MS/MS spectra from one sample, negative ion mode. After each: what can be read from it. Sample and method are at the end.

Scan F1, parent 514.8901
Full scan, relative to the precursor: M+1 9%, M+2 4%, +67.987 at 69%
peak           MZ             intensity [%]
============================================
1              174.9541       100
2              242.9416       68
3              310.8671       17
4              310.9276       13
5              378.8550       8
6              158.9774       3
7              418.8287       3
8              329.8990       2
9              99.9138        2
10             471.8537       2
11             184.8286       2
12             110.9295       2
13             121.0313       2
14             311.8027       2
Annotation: Reads as inorganic or metal-containing ion. Estimated probability 0.80. Retention 1263 s. CE 25.

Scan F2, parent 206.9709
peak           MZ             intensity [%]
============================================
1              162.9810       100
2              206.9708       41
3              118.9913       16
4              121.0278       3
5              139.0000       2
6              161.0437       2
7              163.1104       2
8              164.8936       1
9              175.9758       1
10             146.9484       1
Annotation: Reads as inorganic or metal-containing ion. This scan alone may not settle the call. Estimated probability 0.78. Retention 1264 s. CE 25.

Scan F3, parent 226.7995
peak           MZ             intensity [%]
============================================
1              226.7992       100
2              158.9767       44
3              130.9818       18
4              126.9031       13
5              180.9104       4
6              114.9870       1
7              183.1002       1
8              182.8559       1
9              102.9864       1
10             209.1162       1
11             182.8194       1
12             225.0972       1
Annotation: Reads as inorganic or metal-containing ion. Estimated probability 0.80. The spectrum may be mixed. Retention 1264 s. CE 25.

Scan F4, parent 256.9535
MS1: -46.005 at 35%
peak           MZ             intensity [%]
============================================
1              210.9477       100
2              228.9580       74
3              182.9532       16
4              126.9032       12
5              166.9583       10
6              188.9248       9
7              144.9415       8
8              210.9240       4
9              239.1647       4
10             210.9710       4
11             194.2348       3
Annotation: Reads as inorganic or metal-containing ion. Estimated probability 0.80. Retention 1264 s. CE 25.

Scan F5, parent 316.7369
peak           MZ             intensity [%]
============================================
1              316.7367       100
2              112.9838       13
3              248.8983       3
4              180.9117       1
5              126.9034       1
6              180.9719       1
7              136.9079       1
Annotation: Reads as inorganic or metal-containing ion. Estimated probability 0.80. The spectrum may be mixed. Retention 1264 s. CE 25.

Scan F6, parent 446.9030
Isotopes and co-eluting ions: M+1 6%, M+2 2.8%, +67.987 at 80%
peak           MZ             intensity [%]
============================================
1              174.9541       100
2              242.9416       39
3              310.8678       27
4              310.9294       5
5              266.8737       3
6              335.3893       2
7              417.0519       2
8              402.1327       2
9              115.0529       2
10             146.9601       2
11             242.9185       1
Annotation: Reads as inorganic or metal-containing ion. Estimated probability 0.80. Retention 1265 s. CE 25.

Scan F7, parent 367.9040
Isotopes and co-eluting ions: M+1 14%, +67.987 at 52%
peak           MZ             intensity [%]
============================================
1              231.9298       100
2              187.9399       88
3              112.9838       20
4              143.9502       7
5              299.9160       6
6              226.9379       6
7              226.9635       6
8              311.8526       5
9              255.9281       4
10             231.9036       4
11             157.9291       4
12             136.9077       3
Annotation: Reads as inorganic or metal-containing ion. Estimated probability 0.80. Retention 1265 s. CE 25.

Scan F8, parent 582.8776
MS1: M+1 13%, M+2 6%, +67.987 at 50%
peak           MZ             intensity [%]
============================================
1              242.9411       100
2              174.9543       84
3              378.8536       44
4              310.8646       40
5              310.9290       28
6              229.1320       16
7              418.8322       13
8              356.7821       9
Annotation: Reads as inorganic or metal-containing ion. Estimated probability 0.80. Retention 1265 s. CE 25.

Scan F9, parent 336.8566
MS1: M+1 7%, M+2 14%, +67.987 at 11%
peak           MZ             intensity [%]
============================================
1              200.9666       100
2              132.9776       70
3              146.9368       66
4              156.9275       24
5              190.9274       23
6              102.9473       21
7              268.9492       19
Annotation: Reads as inorganic or metal-containing ion. Estimated probability 0.80. Retention 1265 s. CE 25.

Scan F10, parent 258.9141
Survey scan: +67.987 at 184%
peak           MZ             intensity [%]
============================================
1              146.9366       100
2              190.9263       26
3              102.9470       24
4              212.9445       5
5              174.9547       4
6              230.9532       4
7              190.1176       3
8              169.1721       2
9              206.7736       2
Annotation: Reads as inorganic or metal-containing ion. Estimated probability 0.80. Retention 1265 s. CE 25.

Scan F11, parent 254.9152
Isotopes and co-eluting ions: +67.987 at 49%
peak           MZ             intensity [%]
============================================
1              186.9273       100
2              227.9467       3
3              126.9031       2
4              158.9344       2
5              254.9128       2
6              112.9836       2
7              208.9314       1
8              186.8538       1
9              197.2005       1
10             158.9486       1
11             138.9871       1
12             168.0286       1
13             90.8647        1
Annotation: Reads as inorganic or metal-containing ion. Estimated probability 0.80. Retention 1265 s. CE 25.

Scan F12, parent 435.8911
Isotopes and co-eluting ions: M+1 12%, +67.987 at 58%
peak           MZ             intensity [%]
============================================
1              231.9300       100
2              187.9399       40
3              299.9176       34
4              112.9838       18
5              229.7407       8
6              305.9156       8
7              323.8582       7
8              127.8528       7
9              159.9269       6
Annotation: Reads as inorganic or metal-containing ion. Estimated probability 0.80. Retention 1265 s. CE 25.

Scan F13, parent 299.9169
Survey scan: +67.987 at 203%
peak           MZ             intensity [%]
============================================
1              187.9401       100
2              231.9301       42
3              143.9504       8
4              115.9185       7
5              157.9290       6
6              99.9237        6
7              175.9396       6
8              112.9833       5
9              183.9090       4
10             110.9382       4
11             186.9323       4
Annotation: Reads as inorganic or metal-containing ion. Estimated probability 0.80. Retention 1265 s. CE 25.

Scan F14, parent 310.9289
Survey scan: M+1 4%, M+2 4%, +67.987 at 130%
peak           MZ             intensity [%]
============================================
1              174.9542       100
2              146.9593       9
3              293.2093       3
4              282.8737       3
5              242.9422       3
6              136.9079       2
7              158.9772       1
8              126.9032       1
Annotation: Reads as inorganic or metal-containing ion. Estimated probability 0.80. Retention 1266 s. CE 25.

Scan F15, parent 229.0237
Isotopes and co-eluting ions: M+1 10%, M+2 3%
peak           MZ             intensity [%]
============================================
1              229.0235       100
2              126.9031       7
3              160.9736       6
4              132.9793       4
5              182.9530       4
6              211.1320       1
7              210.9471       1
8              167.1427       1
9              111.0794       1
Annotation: Reads as inorganic or metal-containing ion. Estimated probability 0.80. Retention 1266 s. CE 25.

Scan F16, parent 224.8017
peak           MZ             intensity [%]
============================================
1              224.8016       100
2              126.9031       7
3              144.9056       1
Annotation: Reads as inorganic or metal-containing ion. This scan alone may not settle the call. Estimated probability 0.78. Retention 1266 s. CE 25.

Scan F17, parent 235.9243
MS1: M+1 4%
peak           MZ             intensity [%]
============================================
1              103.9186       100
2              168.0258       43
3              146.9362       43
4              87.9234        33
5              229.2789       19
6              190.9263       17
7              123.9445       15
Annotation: Reads as inorganic or metal-containing ion. Estimated probability 0.80. Retention 1266 s. CE 25.

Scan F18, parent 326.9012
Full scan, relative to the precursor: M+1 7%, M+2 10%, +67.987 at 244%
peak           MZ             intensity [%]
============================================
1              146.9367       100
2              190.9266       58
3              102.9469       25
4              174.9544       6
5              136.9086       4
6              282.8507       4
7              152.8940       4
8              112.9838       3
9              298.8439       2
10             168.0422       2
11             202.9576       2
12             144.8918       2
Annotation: Reads as inorganic or metal-containing ion. Estimated probability 0.80. Retention 1266 s. CE 25.

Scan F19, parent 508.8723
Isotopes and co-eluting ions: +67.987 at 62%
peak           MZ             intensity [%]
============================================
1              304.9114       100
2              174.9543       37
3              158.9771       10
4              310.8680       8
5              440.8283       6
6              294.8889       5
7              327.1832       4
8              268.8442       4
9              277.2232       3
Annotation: Reads as inorganic or metal-containing ion. Estimated probability 0.80. Retention 1267 s. CE 25.

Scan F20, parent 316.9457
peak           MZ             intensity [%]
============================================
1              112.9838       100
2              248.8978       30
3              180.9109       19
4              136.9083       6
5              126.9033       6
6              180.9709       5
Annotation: Reads as inorganic or metal-containing ion. Estimated probability 0.80. The spectrum may be mixed. Retention 1267 s. CE 25.

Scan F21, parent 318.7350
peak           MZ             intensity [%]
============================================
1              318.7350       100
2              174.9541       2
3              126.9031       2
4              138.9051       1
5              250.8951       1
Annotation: Reads as inorganic or metal-containing ion. Estimated probability 0.80. Retention 1267 s. CE 25.

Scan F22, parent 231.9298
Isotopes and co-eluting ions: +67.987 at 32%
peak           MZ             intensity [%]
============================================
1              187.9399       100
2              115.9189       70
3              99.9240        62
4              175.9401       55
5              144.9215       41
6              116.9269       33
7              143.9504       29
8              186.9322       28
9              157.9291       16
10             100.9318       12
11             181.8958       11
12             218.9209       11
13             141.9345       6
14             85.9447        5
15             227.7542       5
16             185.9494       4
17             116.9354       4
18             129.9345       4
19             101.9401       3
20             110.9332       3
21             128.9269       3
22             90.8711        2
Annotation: Reads as inorganic or metal-containing ion. Estimated probability 0.80. Retention 1267 s. CE 25.

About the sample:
Source: Mus musculus
Instrument: Thermo Q Exactive Plus Orbitrap
Time: 16 weeks
Method: negative mode, reversed phase C18
Treatment: normal diet
Material: liver
Genotype: wild type
Run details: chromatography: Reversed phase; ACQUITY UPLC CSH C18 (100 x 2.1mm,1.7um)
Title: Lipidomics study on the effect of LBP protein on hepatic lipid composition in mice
